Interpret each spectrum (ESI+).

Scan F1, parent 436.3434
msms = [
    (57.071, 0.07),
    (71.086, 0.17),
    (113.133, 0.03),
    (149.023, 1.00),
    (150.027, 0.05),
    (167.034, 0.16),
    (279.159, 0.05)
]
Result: Ion C26H46NO4+, likely [M+NH4]+ of C26H42O4; structure open. Likely class: Benzene and substituted derivatives. Retention time: 9.8 min.
Peak assignments: 57.071 C4H9+; 71.086 C5H11+; 149.023 C8H5O3+; 167.034 C8H7O4+; 279.159 C16H23O4+
Structure candidates for C26H42O4 [M+NH4]+, most likely first: Dinonyl phthalate, CCCCCCCCCOC(=O)c1ccccc1C(=O)OCCCCCCCCC: 11%; Octyl decyl phthalate, CCCCCCCCCCOC(=O)c1ccccc1C(=O)OCCCCCCCC: 5%; 1-O-heptyl 2-O-undecyl benzene-1,2-dicarboxylate, CCCCCCCCCCCOC(=O)c1ccccc1C(=O)OCCCCCCC: 4%; bis(2-ethylheptyl) benzene-1,2-dicarboxylate, CCCCCC(CC)COC(=O)c1ccccc1C(=O)OCC(CC)CCCCC: 3%; none of these: 77%

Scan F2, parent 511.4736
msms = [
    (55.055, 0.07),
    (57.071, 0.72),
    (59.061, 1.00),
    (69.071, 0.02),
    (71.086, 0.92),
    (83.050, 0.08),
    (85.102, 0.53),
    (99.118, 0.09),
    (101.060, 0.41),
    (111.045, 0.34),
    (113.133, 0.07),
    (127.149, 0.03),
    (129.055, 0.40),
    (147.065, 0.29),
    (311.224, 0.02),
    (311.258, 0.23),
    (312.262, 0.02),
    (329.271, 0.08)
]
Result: Composition C32H63O4+; not identified further. Retention time: 9.8 min.
Peak assignments: 55.055 C4H7+; 57.071 C4H9+; 71.086 C5H11+; 83.050 C5H7O+; 85.102 C6H13+; 99.118 C7H15+; 101.060 C5H9O2+; 111.045 C6H7O2+; 113.133 C8H17+; 129.055 C6H9O3+; 147.065 C6H11O4+; 311.258 C19H35O3+; 329.271 C19H37O4+

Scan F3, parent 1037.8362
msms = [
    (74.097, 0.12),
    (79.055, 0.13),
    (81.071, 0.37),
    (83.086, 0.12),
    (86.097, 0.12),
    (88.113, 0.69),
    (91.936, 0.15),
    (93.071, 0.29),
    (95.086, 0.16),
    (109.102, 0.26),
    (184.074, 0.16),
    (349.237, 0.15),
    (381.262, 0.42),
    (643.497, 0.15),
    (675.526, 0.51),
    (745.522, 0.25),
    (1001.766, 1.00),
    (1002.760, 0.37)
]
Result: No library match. No formula scored well. Low-mass fragments fit 109.102 C8H13+, 95.086 C7H11+, 93.071 C7H9+, 88.113 C5H14N+, 86.097 C5H12N+, 83.086 C6H11+, 81.071 C6H9+, 79.055 C6H7+, 74.097 C4H12N+. Retention time: 9.9 min.

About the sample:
Organism or sample type: Homo sapiens
Preparation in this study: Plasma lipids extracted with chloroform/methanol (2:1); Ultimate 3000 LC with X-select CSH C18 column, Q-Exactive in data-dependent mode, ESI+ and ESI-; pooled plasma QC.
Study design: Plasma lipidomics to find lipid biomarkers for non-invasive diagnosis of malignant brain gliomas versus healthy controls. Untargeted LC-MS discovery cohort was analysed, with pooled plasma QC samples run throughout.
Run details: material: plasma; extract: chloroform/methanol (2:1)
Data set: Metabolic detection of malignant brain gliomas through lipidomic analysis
